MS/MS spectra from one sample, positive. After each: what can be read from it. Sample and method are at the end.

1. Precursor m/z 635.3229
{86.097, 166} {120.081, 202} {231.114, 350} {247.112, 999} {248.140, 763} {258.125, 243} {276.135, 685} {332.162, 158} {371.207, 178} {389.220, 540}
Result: Fragments with one fitting formula: 86.097 C5H12N+. Often a marker: 86.097 (leucine or isoleucine immonium); isomers are possible. RT = 4.2 min

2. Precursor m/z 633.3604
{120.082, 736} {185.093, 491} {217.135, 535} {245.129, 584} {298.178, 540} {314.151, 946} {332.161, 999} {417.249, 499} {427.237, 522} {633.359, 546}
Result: No annotation. RT = 4.3 min

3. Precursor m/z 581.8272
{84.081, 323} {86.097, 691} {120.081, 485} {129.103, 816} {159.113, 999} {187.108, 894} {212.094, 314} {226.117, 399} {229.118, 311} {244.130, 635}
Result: Fragments with one fitting formula: 86.097 C5H12N+, 84.081 C5H10N+. Often a marker: 86.097 (leucine or isoleucine immonium), 84.081 (lysine or pipecolate immonium); isomers are possible. RT = 4.2 min

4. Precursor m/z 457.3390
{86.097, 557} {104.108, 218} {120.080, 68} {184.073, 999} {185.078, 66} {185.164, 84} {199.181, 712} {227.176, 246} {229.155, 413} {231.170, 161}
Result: Fragments with one fitting formula: 104.108 C5H14NO+, 86.097 C5H12N+. Often a marker: 104.108 (choline); isomers are possible. RT = 4.3 min

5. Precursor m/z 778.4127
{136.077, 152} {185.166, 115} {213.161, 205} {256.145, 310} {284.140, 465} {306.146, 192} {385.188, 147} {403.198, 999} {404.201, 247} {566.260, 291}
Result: [M+H]+ of C40H55N7O9; a weak lead is CCC(C)C(N)C(=O)NC(C(=O)NC(Cc1ccc(O)cc1)C(=O)N1CCCC1C(=O)NC(Cc1c[nH]c2ccccc12)C(=O)NC(C(=O)O)C(C)O)C(C)C or something close to it. Class: Polypeptides. Confidence 0.52. RT = 4.2 min.
Chance of each structure for C40H55N7O9 [M+H]+: 0.23 CCC(C)C(N)C(=O)NC(C(=O)NC(Cc1ccc(O)cc1)C(=O)N1CCCC1C(=O)NC(Cc1c[nH]c2ccccc12)C(=O)NC(C(=O)O)C(C)O)C(C)C; 0.77 not listed

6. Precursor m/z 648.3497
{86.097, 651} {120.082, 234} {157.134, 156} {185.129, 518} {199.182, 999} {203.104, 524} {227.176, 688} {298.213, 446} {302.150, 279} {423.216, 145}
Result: Fragments with one fitting formula: 157.134 C8H17N2O+, 86.097 C5H12N+. Often a marker: 86.097 (leucine or isoleucine immonium); isomers are possible. RT = 4.3 min

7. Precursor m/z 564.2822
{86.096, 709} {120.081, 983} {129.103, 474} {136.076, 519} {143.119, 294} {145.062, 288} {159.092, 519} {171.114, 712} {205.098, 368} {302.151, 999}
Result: Ion formula probably C30H38N5O6+. Confidence 0.54. RT = 4.2 min

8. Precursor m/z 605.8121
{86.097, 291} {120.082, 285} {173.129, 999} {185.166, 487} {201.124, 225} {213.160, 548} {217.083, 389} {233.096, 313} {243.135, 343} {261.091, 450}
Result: Fragments with one fitting formula: 86.097 C5H12N+. Often a marker: 86.097 (leucine or isoleucine immonium); isomers are possible. RT = 4.2 min

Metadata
Species: Kyphosus
Acquired on: maXis
Extract: 50% MeOH/H2O
Gut section: pyloric caeca
Material: gut digesta
Method: polar C18, ESI positive, DDA, maXis HD
Data set: Fishgut Samples from Kona June 2019
